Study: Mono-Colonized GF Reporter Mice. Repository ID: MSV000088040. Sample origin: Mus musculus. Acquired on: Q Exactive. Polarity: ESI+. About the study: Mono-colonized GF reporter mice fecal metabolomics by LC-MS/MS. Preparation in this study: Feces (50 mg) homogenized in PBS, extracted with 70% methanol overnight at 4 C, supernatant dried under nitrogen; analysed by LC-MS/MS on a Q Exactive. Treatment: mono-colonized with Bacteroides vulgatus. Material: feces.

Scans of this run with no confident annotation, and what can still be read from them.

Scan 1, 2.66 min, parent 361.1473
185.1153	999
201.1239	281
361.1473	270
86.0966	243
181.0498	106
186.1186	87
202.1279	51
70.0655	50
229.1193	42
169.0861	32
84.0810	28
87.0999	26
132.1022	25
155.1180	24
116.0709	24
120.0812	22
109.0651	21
Precursor loses C6H8O6 to 185.1153. Low-mass fragments fit 86.0966 C5H12N+. Possible markers: 86.0966 (leucine or isoleucine immonium).

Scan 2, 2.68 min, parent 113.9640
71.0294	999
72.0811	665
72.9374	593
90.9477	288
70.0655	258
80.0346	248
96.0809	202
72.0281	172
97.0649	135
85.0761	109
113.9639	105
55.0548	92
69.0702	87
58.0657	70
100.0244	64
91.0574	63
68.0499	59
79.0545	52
Not annotated.

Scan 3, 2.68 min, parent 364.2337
84.0810	999
120.0811	940
195.0922	913
72.0811	489
86.0965	456
97.0649	440	C6H9O+
219.1494	360
101.0600	326	C5H9O2+
123.0807	302	C8H11O+
130.0870	294
115.0757	269	C6H11O2+
324.1719	259
109.1016	258	C8H13+
364.2334	250	C17H34NO7+ (precursor)
70.0654	234
267.1336	218
116.0708	213
169.0861	200	C9H13O3+ loss of C8H21NO4
Ion formula C17H34NO7+; adduct and structure open. This scan alone may not settle the call.

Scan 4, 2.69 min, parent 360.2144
201.1241	999	C9H17N2O3+ loss of C7H13NO3
86.0966	772	C5H12N+
185.1151	384
84.0811	260	C5H10N+
70.0655	219	C4H8N+
170.0605	211	C11H8NO+ loss of C5H22N2O5
72.0811	184	C4H10N+
229.1188	151	C10H17N2O4+ loss of C6H13NO2
273.1239	131
202.1273	119
133.0321	119
283.1083	118
123.0809	109	C8H11O+
116.0709	97	C5H10NO2+
155.1180	96	C8H15N2O+
132.1020	92	C6H14NO2+
200.0925	90	C9H14NO4+ loss of C7H16N2O2
255.1128	84
[M+H]+ of C16H29N3O6; a weak lead is Leu-Asp-Ile, CCC(C)C(NC(=O)C(CC(=O)O)NC(=O)C(N)CC(C)C)C(=O)O or something close to it.

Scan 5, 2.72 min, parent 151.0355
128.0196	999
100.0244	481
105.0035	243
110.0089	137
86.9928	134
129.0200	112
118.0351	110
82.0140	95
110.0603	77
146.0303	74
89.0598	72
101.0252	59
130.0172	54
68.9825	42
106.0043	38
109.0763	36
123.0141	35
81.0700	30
Reads as magnesium adduct ion (MgC5H7N2O2+).

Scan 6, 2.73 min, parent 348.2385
116.0709	999
70.0654	276
123.0807	227	C8H11O+
101.0598	202	C5H9O2+
136.0763	172
169.0861	150	C9H13O3+ loss of C8H21NO3
86.0965	140
109.1015	130	C8H13+
97.0650	121	C6H9O+
131.0707	115	C6H11O3+
109.0651	103	C7H9O+
206.0814	100
115.0757	97	C6H11O2+
113.0599	92	C6H9O2+
99.0807	88	C6H11O+
127.0756	82	C7H11O2+
147.0443	82	C9H7O2+
84.0809	73
Tentative composition C17H34NO6+.

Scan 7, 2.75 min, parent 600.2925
204.1023	999	C12H14NO2+
147.0445	899	C9H7O2+
150.0918	472	C9H12NO+
180.1026	428	C10H14NO2+
70.0655	274	C4H8N+
84.0809	249	C5H10N+
216.1233	178	C10H18NO4+
72.0811	169	C4H10N+
275.1753	166	C16H23N2O2+
86.0966	163	C5H12N+
273.1602	157	C16H21N2O2+
198.1134	135	C10H16NO3+
205.1057	124
516.2527	122	C30H34N3O5+ loss of CH8O4
292.2025	113	C16H26N3O2+
180.1096	96
116.0710	95	C5H10NO2+
111.0443	95	C6H7O2+
C31H42N3O9+; most likely C31H41N3O9 as [M+H]+. No structure assigned.

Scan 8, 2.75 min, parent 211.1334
151.1120	999	C10H15O+ loss of C2H4O2
147.1172	435	C11H15+ loss of CH2O2 + H2O
119.0859	309	C9H11+ loss of C3H8O3
193.1229	266	C12H17O2+ loss of H2O
88.0758	238
107.0857	203	C8H11+ loss of C4H8O3
97.0649	176	C6H9O+ loss of C6H10O2
175.1121	173	C12H15O+ loss of 2 H2O
109.0650	157	C7H9O+ loss of C5H10O2
123.0808	149	C8H11O+ loss of C4H8O2
109.1015	140	C8H13+ loss of C4H6O3
123.1171	127	C9H15+ loss of C3H4O3
153.0912	122	C9H13O2+ loss of C3H6O
152.1154	119
95.0857	114	C7H11+ loss of C5H8O3
81.0701	112	C6H9+ loss of C6H10O3
211.1332	110	C12H19O3+ (precursor)
111.0808	110	C7H11O+ loss of C5H8O2
C12H19O3+; most likely C12H18O3 as [M+H]+. No structure assigned.
